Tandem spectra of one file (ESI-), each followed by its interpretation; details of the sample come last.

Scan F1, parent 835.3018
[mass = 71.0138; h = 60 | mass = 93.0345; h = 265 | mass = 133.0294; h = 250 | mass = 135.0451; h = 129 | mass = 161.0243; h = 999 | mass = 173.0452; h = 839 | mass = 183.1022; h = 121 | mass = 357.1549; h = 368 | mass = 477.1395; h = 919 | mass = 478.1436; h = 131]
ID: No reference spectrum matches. No formula scored well. Low-mass fragments fit 93.0345 C6H5O-, 71.0138 C3H3O2-. Collision energy 27.5.

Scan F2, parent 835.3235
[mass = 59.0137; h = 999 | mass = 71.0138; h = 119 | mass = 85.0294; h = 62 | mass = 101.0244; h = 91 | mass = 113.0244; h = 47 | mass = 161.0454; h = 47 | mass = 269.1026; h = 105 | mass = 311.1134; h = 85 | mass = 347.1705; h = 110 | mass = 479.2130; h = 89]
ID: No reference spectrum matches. No formula scored well. Low-mass fragments fit 101.0244 C4H5O3-, 85.0294 C4H5O2-, 71.0138 C3H3O2-, 59.0137 C2H3O2-. Collision energy 27.5.

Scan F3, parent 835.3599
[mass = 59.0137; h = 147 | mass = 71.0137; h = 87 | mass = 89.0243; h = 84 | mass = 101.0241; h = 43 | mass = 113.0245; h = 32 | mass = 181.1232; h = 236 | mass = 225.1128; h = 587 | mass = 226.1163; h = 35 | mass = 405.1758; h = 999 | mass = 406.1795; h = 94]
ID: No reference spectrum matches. No formula scored well. Low-mass fragments fit 89.0243 C3H5O3-, 71.0137 C3H3O2-, 59.0137 C2H3O2-. Collision energy 27.5.

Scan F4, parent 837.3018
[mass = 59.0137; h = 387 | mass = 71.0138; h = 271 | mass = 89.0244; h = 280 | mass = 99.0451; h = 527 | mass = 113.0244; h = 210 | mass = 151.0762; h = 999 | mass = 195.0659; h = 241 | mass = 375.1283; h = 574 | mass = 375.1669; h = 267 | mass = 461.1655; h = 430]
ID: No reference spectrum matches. No formula scored well. Low-mass fragments fit 113.0244 C5H5O3-, 99.0451 C5H7O2-, 89.0244 C3H5O3-, 71.0138 C3H3O2-, 59.0137 C2H3O2-. Collision energy 27.5.

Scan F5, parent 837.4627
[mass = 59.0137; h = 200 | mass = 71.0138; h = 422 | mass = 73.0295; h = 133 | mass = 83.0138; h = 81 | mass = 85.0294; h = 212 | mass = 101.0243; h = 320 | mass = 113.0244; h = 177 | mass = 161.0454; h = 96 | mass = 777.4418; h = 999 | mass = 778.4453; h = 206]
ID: The ion is C44H69O15-. Collision energy 27.5.
Annotated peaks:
- 59.0137 = C2H3O2-
- 71.0138 = C3H3O2-
- 73.0295 = C3H5O2-
- 83.0138 = C4H3O2-
- 85.0294 = C4H5O2-
- 101.0243 = C4H5O3-
- 113.0244 = C5H5O3-
- 161.0454 = C6H9O5-

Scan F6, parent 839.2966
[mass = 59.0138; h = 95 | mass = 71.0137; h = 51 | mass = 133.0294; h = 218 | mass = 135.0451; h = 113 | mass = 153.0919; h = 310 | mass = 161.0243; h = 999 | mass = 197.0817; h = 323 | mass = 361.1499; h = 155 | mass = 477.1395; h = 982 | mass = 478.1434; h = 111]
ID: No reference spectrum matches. No formula scored well. Low-mass fragments fit 71.0137 C3H3O2-, 59.0138 C2H3O2-. Collision energy 27.5.

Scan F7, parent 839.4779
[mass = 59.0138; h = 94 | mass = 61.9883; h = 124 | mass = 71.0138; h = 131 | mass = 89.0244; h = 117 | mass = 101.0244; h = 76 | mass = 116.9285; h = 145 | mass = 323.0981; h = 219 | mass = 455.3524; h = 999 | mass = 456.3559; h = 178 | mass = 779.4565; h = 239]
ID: Best ion formula, uncertain: C44H71O15-. Collision energy 27.5.

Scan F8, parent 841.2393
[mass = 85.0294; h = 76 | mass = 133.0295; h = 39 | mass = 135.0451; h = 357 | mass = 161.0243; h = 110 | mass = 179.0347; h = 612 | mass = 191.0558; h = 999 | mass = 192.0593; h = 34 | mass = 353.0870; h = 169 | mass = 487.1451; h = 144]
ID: Best ion formula, uncertain: C37H45O22-. Collision energy 27.5.
Annotated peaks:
- 85.0294 = C4H5O2-
- 135.0451 = C8H7O2-
- 161.0243 = C9H5O3-
- 179.0347 = C9H7O4-
- 191.0558 = C7H11O6-

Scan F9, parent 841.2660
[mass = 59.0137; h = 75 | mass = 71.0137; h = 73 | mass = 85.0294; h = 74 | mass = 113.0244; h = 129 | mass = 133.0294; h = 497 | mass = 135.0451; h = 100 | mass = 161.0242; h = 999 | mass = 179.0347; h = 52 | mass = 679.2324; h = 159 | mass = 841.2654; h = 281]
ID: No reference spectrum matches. No formula scored well. Low-mass fragments fit 113.0244 C5H5O3-, 85.0294 C4H5O2-, 71.0137 C3H3O2-, 59.0137 C2H3O2-. Collision energy 27.5.

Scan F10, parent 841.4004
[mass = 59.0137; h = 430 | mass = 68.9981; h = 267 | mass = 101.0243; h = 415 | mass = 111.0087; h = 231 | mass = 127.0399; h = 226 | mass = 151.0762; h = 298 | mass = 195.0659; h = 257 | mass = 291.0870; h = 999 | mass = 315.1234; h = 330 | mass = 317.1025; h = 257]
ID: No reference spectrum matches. No formula scored well. Low-mass fragments fit 127.0399 C6H7O3-, 111.0087 C5H3O3-, 101.0243 C4H5O3-, 59.0137 C2H3O2-. Collision energy 27.5.

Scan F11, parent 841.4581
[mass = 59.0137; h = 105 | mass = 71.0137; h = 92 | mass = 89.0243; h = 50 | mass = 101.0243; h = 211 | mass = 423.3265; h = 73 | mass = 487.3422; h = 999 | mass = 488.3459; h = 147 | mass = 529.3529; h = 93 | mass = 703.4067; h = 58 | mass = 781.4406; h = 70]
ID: The ion is C43H69O16-. Collision energy 27.5.

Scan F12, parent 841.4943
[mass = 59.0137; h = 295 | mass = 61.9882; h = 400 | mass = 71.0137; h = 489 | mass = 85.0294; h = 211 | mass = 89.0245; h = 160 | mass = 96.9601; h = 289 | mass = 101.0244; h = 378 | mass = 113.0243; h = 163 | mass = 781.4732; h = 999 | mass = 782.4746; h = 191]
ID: Best ion formula, uncertain: C44H73O15-. Collision energy 27.5.
Annotated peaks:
- 59.0137 = C2H3O2-
- 71.0137 = C3H3O2-
- 85.0294 = C4H5O2-
- 89.0245 = C3H5O3-
- 101.0244 = C4H5O3-
- 113.0243 = C5H5O3-

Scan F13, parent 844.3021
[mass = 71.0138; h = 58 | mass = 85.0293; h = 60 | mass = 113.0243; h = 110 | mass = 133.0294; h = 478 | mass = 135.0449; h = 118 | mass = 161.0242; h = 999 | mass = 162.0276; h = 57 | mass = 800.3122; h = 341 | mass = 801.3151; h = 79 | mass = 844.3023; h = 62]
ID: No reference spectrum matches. No formula scored well. Precursor loses CO2 to 800.3122. Low-mass fragments fit 113.0243 C5H5O3-, 85.0293 C4H5O2-, 71.0138 C3H3O2-. Collision energy 27.5.

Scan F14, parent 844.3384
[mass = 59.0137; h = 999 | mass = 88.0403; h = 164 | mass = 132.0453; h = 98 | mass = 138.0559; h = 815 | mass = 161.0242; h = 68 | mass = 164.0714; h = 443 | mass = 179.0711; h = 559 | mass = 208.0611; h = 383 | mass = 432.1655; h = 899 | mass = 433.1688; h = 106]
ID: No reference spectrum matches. No formula scored well. Low-mass fragments fit 138.0559 C7H8NO2-, 88.0403 C3H6NO2-, 59.0137 C2H3O2-. Collision energy 27.5.

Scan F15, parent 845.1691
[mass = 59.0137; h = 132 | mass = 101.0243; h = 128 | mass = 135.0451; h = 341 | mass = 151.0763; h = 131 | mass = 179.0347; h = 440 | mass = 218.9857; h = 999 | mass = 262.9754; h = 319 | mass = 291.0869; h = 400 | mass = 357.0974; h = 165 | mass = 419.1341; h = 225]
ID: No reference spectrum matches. No formula scored well. Low-mass fragments fit 101.0243 C4H5O3-, 59.0137 C2H3O2-. Collision energy 27.5.

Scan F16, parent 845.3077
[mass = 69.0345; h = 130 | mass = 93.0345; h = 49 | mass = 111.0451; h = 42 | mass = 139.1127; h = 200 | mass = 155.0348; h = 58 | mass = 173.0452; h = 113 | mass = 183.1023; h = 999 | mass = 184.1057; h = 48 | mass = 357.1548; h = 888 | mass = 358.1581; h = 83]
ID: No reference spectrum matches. No formula scored well. Low-mass fragments fit 139.1127 C9H15O-, 69.0345 C4H5O-. Collision energy 27.5.

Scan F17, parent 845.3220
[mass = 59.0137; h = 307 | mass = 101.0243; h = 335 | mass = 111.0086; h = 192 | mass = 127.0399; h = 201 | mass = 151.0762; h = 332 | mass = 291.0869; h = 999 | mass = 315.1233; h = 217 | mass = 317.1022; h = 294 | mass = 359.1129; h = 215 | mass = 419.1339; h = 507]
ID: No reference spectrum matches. No formula scored well. Low-mass fragments fit 127.0399 C6H7O3-, 111.0086 C5H3O3-, 101.0243 C4H5O3-, 59.0137 C2H3O2-. Collision energy 27.5.

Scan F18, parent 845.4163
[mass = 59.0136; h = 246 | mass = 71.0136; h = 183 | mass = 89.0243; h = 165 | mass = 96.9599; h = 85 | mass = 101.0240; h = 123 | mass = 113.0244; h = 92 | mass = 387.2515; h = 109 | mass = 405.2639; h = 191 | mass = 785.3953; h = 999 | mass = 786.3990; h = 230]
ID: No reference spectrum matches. No formula scored well. Precursor loses C2H4O2 to 785.3953. Low-mass fragments fit 113.0244 C5H5O3-, 89.0243 C3H5O3-, 71.0136 C3H3O2-, 59.0136 C2H3O2-. Collision energy 27.5.

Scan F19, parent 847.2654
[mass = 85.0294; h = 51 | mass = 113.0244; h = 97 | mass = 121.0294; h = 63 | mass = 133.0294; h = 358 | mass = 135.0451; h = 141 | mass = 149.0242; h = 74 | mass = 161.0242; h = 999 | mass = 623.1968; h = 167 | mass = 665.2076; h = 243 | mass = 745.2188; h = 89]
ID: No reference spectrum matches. No formula scored well. Low-mass fragments fit 121.0294 C7H5O2-, 113.0244 C5H5O3-, 85.0294 C4H5O2-. Collision energy 27.5.

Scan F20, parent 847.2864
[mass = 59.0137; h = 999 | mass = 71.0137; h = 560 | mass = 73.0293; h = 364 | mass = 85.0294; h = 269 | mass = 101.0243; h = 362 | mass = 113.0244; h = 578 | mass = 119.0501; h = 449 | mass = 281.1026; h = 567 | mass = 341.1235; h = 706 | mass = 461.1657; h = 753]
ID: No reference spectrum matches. No formula scored well. Low-mass fragments fit 119.0501 C8H7O-, 113.0244 C5H5O3-, 101.0243 C4H5O3-, 85.0294 C4H5O2-, 73.0293 C3H5O2-, 71.0137 C3H3O2-, 59.0137 C2H3O2-. Collision energy 27.5.

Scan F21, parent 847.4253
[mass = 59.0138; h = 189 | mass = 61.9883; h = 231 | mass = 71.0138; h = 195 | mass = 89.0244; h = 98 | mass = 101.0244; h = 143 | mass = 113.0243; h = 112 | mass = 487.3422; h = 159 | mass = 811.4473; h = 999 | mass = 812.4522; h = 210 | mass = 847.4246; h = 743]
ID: Best ion formula, uncertain: C42H68ClO15-. Collision energy 27.5.

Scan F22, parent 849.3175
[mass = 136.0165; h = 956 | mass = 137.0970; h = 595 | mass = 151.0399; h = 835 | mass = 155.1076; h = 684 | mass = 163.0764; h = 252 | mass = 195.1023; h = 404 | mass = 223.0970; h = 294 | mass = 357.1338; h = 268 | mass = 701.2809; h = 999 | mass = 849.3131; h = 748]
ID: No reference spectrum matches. No formula scored well. Collision energy 27.5.

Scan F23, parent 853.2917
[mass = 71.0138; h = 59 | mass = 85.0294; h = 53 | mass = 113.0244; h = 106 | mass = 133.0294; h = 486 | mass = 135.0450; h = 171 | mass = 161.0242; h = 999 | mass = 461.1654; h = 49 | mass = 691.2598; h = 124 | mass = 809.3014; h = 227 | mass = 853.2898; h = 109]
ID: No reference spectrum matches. No formula scored well. Precursor loses CO2 to 809.3014. Low-mass fragments fit 113.0244 C5H5O3-, 85.0294 C4H5O2-, 71.0138 C3H3O2-. Collision energy 27.5.

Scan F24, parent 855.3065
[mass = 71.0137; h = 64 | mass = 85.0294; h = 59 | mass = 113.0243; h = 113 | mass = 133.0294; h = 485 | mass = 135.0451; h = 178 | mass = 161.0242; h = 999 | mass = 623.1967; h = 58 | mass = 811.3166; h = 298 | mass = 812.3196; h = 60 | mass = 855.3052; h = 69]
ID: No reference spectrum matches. No formula scored well. Precursor loses CO2 to 811.3166. Low-mass fragments fit 113.0243 C5H5O3-, 85.0294 C4H5O2-, 71.0137 C3H3O2-. Collision energy 27.5.

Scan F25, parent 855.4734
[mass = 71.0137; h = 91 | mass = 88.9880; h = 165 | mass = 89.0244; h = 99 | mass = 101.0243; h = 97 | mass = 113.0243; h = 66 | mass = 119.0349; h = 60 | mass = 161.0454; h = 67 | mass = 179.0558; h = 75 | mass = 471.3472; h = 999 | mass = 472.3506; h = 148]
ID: The ion is C44H71O16-. Collision energy 27.5.

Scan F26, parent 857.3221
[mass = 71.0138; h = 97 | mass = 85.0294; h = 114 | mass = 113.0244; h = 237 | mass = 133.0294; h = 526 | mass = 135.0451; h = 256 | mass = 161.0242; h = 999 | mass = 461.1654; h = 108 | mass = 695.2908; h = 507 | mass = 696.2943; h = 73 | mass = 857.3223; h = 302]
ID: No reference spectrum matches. No formula scored well. Low-mass fragments fit 113.0244 C5H5O3-, 85.0294 C4H5O2-, 71.0138 C3H3O2-. Collision energy 27.5.

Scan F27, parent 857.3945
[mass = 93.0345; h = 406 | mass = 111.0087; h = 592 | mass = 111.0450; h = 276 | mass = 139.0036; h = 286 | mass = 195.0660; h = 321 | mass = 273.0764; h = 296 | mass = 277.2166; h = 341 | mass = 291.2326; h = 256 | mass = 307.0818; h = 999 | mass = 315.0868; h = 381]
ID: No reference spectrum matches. No formula scored well. Low-mass fragments fit 111.0450 C6H7O2-, 111.0087 C5H3O3-, 93.0345 C6H5O-. Collision energy 27.5.

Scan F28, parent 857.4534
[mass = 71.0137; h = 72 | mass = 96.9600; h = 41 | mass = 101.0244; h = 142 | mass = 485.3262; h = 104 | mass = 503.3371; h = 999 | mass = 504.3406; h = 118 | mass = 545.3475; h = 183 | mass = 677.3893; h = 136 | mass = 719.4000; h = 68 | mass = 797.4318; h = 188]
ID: Likely formula C41H66O15 ([M+CH3COO]-, ion C43H69O17-). Collision energy 27.5.

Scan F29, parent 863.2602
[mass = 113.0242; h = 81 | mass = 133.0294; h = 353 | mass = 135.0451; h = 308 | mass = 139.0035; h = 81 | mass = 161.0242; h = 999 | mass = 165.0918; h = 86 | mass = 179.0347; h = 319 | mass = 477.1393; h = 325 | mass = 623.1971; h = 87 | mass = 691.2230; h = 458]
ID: Best ion formula, uncertain: C40H47O21-. Collision energy 27.5.
Annotated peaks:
- 113.0242 = C5H5O3-
- 133.0294 = C8H5O2-
- 135.0451 = C8H7O2-
- 161.0242 = C9H5O3-
- 165.0918 = C10H13O2-
- 179.0347 = C9H7O4-

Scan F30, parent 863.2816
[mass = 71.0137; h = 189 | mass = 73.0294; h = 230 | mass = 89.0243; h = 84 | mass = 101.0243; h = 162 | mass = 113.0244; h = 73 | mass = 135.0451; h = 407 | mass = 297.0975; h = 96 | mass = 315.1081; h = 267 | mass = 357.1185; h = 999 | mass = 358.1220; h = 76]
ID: Likely formula C37H52O23 ([M-H]-, ion C37H51O23-). Collision energy 27.5.

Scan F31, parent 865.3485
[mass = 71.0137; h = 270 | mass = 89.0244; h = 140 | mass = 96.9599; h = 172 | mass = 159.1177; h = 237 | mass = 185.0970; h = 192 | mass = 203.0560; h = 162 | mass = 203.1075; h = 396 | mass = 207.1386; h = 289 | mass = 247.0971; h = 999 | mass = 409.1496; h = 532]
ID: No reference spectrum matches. No formula scored well. Low-mass fragments fit 89.0244 C3H5O3-, 71.0137 C3H3O2-. Collision energy 27.5.

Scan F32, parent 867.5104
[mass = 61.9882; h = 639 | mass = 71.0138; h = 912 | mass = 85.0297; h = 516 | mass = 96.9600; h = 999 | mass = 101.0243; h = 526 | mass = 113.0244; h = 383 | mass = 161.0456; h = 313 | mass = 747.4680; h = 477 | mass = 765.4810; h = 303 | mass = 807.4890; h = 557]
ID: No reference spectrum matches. No formula scored well. Precursor loses C2H4O2 to 807.4890. Low-mass fragments fit 113.0244 C5H5O3-, 101.0243 C4H5O3-, 85.0297 C4H5O2-, 71.0138 C3H3O2-. Collision energy 27.5.

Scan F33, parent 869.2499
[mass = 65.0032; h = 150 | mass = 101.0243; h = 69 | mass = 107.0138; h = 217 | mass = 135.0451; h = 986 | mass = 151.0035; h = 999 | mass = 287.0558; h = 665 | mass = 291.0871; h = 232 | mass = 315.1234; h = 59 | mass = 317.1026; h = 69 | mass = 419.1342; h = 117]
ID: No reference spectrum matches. No formula scored well. Low-mass fragments fit 101.0243 C4H5O3-. Collision energy 27.5.

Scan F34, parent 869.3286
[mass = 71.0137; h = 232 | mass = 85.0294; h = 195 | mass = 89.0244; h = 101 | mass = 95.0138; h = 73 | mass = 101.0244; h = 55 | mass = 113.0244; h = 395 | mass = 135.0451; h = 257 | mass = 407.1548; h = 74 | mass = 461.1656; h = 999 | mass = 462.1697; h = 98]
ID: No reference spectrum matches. No formula scored well. Low-mass fragments fit 113.0244 C5H5O3-, 101.0244 C4H5O3-, 95.0138 C5H3O2-, 89.0244 C3H5O3-, 85.0294 C4H5O2-, 71.0137 C3H3O2-. Collision energy 27.5.

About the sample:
Source given for the study: Osmanthus fragrans
Mass spectrometer: Q Exactive
Data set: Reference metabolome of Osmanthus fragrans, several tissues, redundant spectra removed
